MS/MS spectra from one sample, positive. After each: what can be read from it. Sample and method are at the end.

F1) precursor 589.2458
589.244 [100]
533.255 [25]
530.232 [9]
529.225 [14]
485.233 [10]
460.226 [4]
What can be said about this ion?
Neutral losses: C2H4O2 to 529.225. Candidate ion formulas, none certain: C22H41N2O16+ (score 0.15, explains 100%). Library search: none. Elutes at 16.7 min.

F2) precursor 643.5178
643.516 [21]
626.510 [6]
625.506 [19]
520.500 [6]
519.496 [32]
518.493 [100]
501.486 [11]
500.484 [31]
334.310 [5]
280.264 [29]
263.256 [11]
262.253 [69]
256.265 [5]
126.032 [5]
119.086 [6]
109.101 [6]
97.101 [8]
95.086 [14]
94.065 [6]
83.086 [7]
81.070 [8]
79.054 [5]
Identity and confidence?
Likely formula C36H71N2O5P ([M+H]+, ion C36H72N2O5P+). Estimated probability 0.70. Elutes at 16.7 min.
Peak assignments: 79.054 C6H7+ | 81.070 C6H9+ | 83.086 C6H11+ | 94.065 C6H8N+ | 95.086 C7H11+ | 97.101 C7H13+ | 109.101 C8H13+ | 119.086 C9H11+ | 126.032 C2H9NO3P+ | 256.265 C16H34NO+ | 262.253 C18H32N+ | 280.264 C18H34NO+ | 334.310 C22H40NO+ | 500.484 C34H62NO+ | 518.493 C34H64NO2+ | 625.506 C36H70N2O4P+ | 643.516 C36H72N2O5P+ (precursor)
Structure candidates for C36H71N2O5P [M+H]+, most likely first: CCCCCCCCCC=CCCC=CC(O)C(COP(=O)(O)CCN)NC(=O)CCCCCCCCCCCCCCC: 0.57 | none of these: 0.43

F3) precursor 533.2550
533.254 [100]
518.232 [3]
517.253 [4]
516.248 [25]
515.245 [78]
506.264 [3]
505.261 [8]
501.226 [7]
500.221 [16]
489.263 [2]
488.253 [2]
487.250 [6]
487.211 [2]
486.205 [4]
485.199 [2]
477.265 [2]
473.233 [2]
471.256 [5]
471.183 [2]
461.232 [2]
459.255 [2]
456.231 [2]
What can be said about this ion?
Best ion formula, uncertain: C33H33N4O3+. Estimated probability 0.60. Elutes at 16.9 min.
Peak assignments: 471.256 C32H31N4+ | 487.250 C32H31N4O+ | 500.221 C32H28N4O2+• | 505.261 C32H33N4O2+ | 515.245 C33H31N4O2+ | 533.254 C33H33N4O3+ (precursor)

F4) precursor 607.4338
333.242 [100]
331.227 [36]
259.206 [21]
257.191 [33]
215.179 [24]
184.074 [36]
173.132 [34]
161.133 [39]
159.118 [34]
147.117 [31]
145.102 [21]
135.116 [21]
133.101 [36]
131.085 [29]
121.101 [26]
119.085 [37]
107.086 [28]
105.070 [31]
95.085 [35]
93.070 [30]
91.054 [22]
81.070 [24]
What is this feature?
Small ions: 173.132 C13H17+, 161.133 C12H17+, 159.118 C12H15+, 147.117 C11H15+, 145.102 C11H13+, 135.116 C10H15+, 133.101 C10H13+, 131.085 C10H11+, 121.101 C9H13+, 119.085 C9H11+, 107.086 C8H11+, 105.070 C8H9+, 95.085 C7H11+, 93.070 C7H9+, 91.054 C7H7+, 81.070 C6H9+. Often a marker: 91.054 (benzyl or tropylium); isomers are possible. Candidate ion formulas, none certain: C39H59O5+ (score 0.47, explains 100%); C32H64O8P+ (score 0.43, explains 100%). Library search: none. Elutes at 17.0 min.

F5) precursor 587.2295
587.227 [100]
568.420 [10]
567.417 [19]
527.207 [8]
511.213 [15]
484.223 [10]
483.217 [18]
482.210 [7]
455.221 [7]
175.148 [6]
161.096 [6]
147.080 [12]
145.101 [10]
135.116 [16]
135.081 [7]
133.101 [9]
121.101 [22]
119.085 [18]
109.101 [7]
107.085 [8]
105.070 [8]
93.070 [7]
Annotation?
Best ion formula, uncertain: C35H31N4O5+. This scan alone may not settle the call. Estimated probability 0.68. Elutes at 17.0 min.
Peak assignments: 93.070 C7H9+ | 105.070 C8H9+ | 107.085 C8H11+ | 109.101 C8H13+ | 119.085 C9H11+ | 121.101 C9H13+ | 133.101 C10H13+ | 135.081 C9H11O+ | 135.116 C10H15+ | 145.101 C11H13+ | 147.080 C10H11O+ | 161.096 C11H13O+ | 175.148 C13H19+ | 482.210 C34H28NO2+ | 511.213 C33H27N4O2+ | 527.207 C33H27N4O3+ | 587.227 C35H31N4O5+ (precursor)
Structure candidates for C35H30N4O5 [M+H]+, most likely first: C=CC1=C(C)c2cc3[nH]c(c(C=CC(=O)O)c3C)c3c4nc(cc5[nH]c(cc1n2)c(C)c5C=C)C(C)=C4C(=O)C3C(=O)OC: 0.27 | none of these: 0.73

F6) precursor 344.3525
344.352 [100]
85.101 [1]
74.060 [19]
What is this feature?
Likely formula C21H45NO2 ([M+H]+, ion C21H46NO2+). Estimated probability 0.99. Elutes at 17.1 min.
Peak assignments: 74.060 C3H8NO+ | 85.101 C6H13+ | 344.352 C21H46NO2+ (precursor)
Structure candidates for C21H45NO2 [M+H]+, most likely first: 1-amino-3-octadecoxypropan-2-ol, CCCCCCCCCCCCCCCCCCOCC(O)CN: 0.11 | 2-amino-3-octadecoxypropan-1-ol, CCCCCCCCCCCCCCCCCCOCC(N)CO: 0.04 | none of these: 0.85

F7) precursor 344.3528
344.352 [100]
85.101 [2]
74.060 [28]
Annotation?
Likely formula C21H45NO2 ([M+H]+, ion C21H46NO2+). Estimated probability 0.99. Elutes at 17.3 min.
Peak assignments: 74.060 C3H8NO+ | 85.101 C6H13+ | 344.352 C21H46NO2+ (precursor)
Structure candidates for C21H45NO2 [M+H]+, most likely first: 1-amino-3-octadecoxypropan-2-ol, CCCCCCCCCCCCCCCCCCOCC(O)CN: 0.11 | 2-amino-3-octadecoxypropan-1-ol, CCCCCCCCCCCCCCCCCCOCC(N)CO: 0.04 | none of these: 0.85

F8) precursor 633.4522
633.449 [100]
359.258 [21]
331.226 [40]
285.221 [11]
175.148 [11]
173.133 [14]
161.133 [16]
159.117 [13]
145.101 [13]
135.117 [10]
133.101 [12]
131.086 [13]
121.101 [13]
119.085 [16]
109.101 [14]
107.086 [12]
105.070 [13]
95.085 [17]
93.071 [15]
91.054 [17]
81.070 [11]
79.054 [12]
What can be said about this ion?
Best ion formula, uncertain: C41H61O5+. Elutes at 17.4 min.
Peak assignments: 79.054 C6H7+ | 81.070 C6H9+ | 91.054 C7H7+ | 93.071 C7H9+ | 95.085 C7H11+ | 105.070 C8H9+ | 107.086 C8H11+ | 109.101 C8H13+ | 119.085 C9H11+ | 121.101 C9H13+ | 131.086 C10H11+ | 133.101 C10H13+ | 135.117 C10H15+ | 145.101 C11H13+ | 159.117 C12H15+ | 161.133 C12H17+ | 173.133 C13H17+ | 175.148 C13H19+ | 285.221 C20H29O+ | 331.226 C21H31O3+ | 359.258 C23H35O3+ | 633.449 C41H61O5+ (precursor)

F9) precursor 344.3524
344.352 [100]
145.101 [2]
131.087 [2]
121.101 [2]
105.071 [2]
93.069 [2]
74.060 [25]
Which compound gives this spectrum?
Ion formula C21H46NO2+; adduct and structure open. This scan alone may not settle the call. Estimated probability 0.96. Elutes at 17.5 min.
Peak assignments: 74.060 C3H8NO+ | 93.069 C7H9+ | 121.101 C9H13+ | 344.352 C21H46NO2+ (precursor)

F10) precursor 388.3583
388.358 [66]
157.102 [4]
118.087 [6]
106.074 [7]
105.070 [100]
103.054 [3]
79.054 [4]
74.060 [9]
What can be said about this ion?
Best ion formula, uncertain: C26H46NO+. Estimated probability 0.79. Elutes at 17.6 min.
Peak assignments: 74.060 C3H8NO+ | 79.054 C6H7+ | 105.070 C8H9+ | 388.358 C26H46NO+ (precursor)

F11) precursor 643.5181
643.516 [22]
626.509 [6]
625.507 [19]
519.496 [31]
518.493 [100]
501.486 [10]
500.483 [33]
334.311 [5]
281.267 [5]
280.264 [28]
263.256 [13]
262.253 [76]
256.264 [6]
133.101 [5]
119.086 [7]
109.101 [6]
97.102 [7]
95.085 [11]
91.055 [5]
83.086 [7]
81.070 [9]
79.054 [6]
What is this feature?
Likely formula C36H71N2O5P ([M+H]+, ion C36H72N2O5P+). Estimated probability 0.70. Elutes at 17.7 min.
Peak assignments: 79.054 C6H7+ | 81.070 C6H9+ | 83.086 C6H11+ | 91.055 C7H7+ | 95.085 C7H11+ | 97.102 C7H13+ | 109.101 C8H13+ | 119.086 C9H11+ | 133.101 C10H13+ | 256.264 C16H34NO+ | 262.253 C18H32N+ | 280.264 C18H34NO+ | 334.311 C22H40NO+ | 500.483 C34H62NO+ | 518.493 C34H64NO2+ | 625.507 C36H70N2O4P+ | 643.516 C36H72N2O5P+ (precursor)
Structure candidates for C36H71N2O5P [M+H]+, most likely first: CCCCCCCCCC=CCCC=CC(O)C(COP(=O)(O)CCN)NC(=O)CCCCCCCCCCCCCCC: 0.57 | none of these: 0.43

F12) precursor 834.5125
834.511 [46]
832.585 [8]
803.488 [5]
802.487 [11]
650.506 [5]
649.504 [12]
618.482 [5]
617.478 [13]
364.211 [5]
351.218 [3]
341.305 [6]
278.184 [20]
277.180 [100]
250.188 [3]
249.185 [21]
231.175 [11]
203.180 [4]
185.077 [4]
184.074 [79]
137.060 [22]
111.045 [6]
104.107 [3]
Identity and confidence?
Neutral losses: CH4O to 802.487. Small ions: 111.045 C6H7O2+. Formula: undetermined. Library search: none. Elutes at 18.2 min.

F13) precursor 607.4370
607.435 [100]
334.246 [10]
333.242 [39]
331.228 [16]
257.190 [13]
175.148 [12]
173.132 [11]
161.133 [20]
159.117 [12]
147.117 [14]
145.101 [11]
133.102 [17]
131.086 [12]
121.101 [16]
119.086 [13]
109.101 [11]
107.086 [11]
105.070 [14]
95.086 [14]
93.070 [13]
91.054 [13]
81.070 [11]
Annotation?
Best ion formula, uncertain: C39H59O5+. Elutes at 18.3 min.
Peak assignments: 81.070 C6H9+ | 91.054 C7H7+ | 93.070 C7H9+ | 95.086 C7H11+ | 105.070 C8H9+ | 107.086 C8H11+ | 109.101 C8H13+ | 119.086 C9H11+ | 121.101 C9H13+ | 131.086 C10H11+ | 133.102 C10H13+ | 145.101 C11H13+ | 147.117 C11H15+ | 159.117 C12H15+ | 161.133 C12H17+ | 173.132 C13H17+ | 175.148 C13H19+ | 257.190 C18H25O+ | 331.228 C21H31O3+ | 333.242 C21H33O3+ | 607.435 C39H59O5+ (precursor)

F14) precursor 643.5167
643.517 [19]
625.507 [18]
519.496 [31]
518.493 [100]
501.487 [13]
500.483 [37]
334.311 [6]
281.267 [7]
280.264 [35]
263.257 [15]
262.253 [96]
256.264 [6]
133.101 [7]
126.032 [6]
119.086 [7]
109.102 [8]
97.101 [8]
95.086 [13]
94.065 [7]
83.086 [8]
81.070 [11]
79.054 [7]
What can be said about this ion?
Likely formula C36H71N2O5P ([M+H]+, ion C36H72N2O5P+). Estimated probability 0.70. Elutes at 18.5 min.
Peak assignments: 79.054 C6H7+ | 81.070 C6H9+ | 83.086 C6H11+ | 94.065 C6H8N+ | 95.086 C7H11+ | 97.101 C7H13+ | 109.102 C8H13+ | 119.086 C9H11+ | 126.032 C2H9NO3P+ | 133.101 C10H13+ | 256.264 C16H34NO+ | 262.253 C18H32N+ | 280.264 C18H34NO+ | 334.311 C22H40NO+ | 500.483 C34H62NO+ | 518.493 C34H64NO2+ | 625.507 C36H70N2O4P+ | 643.517 C36H72N2O5P+ (precursor)
Structure candidates for C36H71N2O5P [M+H]+, most likely first: CCCCCCCCCC=CCCC=CC(O)C(COP(=O)(O)CCN)NC(=O)CCCCCCCCCCCCCCC: 0.57 | none of these: 0.43

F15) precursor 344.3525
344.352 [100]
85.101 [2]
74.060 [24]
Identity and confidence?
Likely formula C21H45NO2 ([M+H]+, ion C21H46NO2+). Estimated probability 0.99. Elutes at 18.5 min.
Peak assignments: 74.060 C3H8NO+ | 85.101 C6H13+ | 344.352 C21H46NO2+ (precursor)
Structure candidates for C21H45NO2 [M+H]+, most likely first: 1-amino-3-octadecoxypropan-2-ol, CCCCCCCCCCCCCCCCCCOCC(O)CN: 0.11 | 2-amino-3-octadecoxypropan-1-ol, CCCCCCCCCCCCCCCCCCOCC(N)CO: 0.04 | none of these: 0.85

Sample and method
Organism or sample type: Orbicella faveolata
Mass spectrometer: impact II
Preparation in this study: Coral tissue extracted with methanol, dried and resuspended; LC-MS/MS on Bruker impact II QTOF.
Run details: treatment: epoxy; material: coral tissue extract; time: Winter; setting: ECA; health: healthy (SCTLD absent)
Data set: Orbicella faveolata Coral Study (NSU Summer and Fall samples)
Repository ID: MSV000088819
